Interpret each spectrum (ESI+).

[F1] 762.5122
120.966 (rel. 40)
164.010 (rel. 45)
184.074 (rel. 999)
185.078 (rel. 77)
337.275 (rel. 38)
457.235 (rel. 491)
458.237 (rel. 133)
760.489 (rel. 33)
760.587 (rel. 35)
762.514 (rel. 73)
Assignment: The ion is C41H74NNaO8P+. Class: Glycerophospholipids. (p = 0.93). Eluted at 8.3 min.

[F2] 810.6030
86.097 (rel. 83) (C5H12N+)
146.982 (rel. 923) (C2H5NaO4P+)
184.074 (rel. 572)
605.554 (rel. 245) (C39H73O4+)
606.562 (rel. 94)
627.535 (rel. 432)
628.539 (rel. 190)
751.528 (rel. 496) (C41H77NaO8P+ (C3H9N lost))
752.531 (rel. 257)
810.603 (rel. 999) (C44H86NNaO8P+ precursor)
Assignment: The ion is C44H86NNaO8P+. A better scan would help confirm this. (p = 0.93). Eluted at 8.5 min.

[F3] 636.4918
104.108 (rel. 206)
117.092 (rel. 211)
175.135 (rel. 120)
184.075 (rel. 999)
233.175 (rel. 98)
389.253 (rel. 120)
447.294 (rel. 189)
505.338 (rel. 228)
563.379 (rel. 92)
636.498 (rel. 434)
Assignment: Small ions: 117.092 C6H13O2+, 104.108 C5H14NO+. Often a marker: 104.108 (choline); isomers are possible. No formula scored well. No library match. Eluted at 8.7 min.

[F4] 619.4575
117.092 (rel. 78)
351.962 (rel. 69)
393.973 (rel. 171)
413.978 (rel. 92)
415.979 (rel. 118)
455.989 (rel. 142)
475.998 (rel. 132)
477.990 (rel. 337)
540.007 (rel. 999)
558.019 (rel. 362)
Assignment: Small ions: 117.092 C6H13O2+. No formula scored well. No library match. Eluted at 8.7 min.

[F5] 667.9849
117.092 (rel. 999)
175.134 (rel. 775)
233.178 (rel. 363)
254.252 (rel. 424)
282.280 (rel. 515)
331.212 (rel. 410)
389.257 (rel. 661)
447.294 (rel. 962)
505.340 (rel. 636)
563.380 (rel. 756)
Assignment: Small ions: 117.092 C6H13O2+. No formula scored well. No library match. Eluted at 8.9 min.

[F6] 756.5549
146.982 (rel. 163)
184.074 (rel. 999) (C5H15NO4P+)
185.078 (rel. 47)
337.275 (rel. 46) (C21H37O3+)
549.492 (rel. 63) (C35H65O4+)
571.472 (rel. 113) (C37H63O4+ (C5H16NO4P lost))
572.477 (rel. 47)
695.465 (rel. 105)
754.538 (rel. 149)
756.552 (rel. 62) (C42H79NO8P+ precursor)
Assignment: C42H79NO8P+; most likely C42H78NO8P as [M+H]+. No structure assigned. Class: Glycerophospholipids. (p = 0.85). Eluted at 9.0 min.

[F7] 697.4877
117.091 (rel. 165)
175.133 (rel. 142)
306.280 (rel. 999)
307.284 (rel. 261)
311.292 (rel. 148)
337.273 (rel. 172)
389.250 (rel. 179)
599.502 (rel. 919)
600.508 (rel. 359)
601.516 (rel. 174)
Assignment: The ion is C39H70O8P+. A better scan would help confirm this. Eluted at 9.1 min.

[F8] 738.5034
184.073 (rel. 576) (C5H15NO4P+)
306.280 (rel. 999) (C20H36NO+)
307.284 (rel. 107)
308.294 (rel. 758) (C20H38NO+)
309.297 (rel. 165)
313.277 (rel. 54)
337.275 (rel. 59) (C21H37O3+)
433.232 (rel. 651)
434.235 (rel. 177)
738.510 (rel. 85) (C41H73NO8P+ precursor)
Assignment: Tentative composition C41H73NO8P+. A better scan would help confirm this. (p = 0.77). Eluted at 9.8 min.

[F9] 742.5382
164.008 (rel. 249)
265.254 (rel. 155) (C18H33O+)
306.279 (rel. 999) (C20H36NO+)
307.284 (rel. 225)
308.295 (rel. 983) (C20H38NO+)
309.298 (rel. 194)
339.287 (rel. 143)
603.536 (rel. 930) (C39H71O4+ (C2H6NO4P lost))
604.537 (rel. 424)
740.526 (rel. 162)
Assignment: Tentative composition C41H77NO8P+. Class: Glycerophospholipids. (p = 0.68). Eluted at 10.0 min.

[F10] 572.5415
121.065 (rel. 999) (C8H9O+)
122.068 (rel. 168)
138.091 (rel. 475) (C8H12NO+)
286.144 (rel. 39)
572.539 (rel. 667) (C38H70NO2+ precursor)
Assignment: Likely N-[2-(4-hydroxyphenyl)ethyl]triacontanamide, CCCCCCCCCCCCCCCCCCCCCCCCCCCCCC(=O)NCCc1ccc(O)cc1 or a close isomer (C38H69NO2, [M+H]+). Class: Phenols. (p = 0.85). Eluted at 10.3 min.
Structure candidates for C38H69NO2 [M+H]+, most likely first: N-[2-(4-hydroxyphenyl)ethyl]triacontanamide, CCCCCCCCCCCCCCCCCCCCCCCCCCCCCC(=O)NCCc1ccc(O)cc1 (0.21); something else (0.79)

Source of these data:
Source given for the study: food metagenome
Acquired on: maXis
Preparation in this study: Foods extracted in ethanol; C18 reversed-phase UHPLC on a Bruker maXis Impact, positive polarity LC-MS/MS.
Sample metadata: dose: 1x dilution; method: C18 RP-UHPLC, positive mode, maXis Impact; extract: ethanol; material: food
Study: FOOD Project - Plate 1
MassIVE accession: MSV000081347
